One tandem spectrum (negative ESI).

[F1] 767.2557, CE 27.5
59.0138 [2.2] 61.9883 [2.7] 146.0374 [50.8] [C9H6O2-•] 147.0411 [2.6] 161.0608 [14.8] [C10H9O2-]
164.0480 [33.2] [C9H8O3-•] 179.0714 [100.0] [C10H11O3-] 180.0748 [5.9] 309.0770 [2.7] 339.1232 [2.6]
Ion formula probably C39H43O16-. (p = 0.79).

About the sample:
Species named by the depositors: Arundina graminifolia
Mass spectrometer: Q Exactive
Data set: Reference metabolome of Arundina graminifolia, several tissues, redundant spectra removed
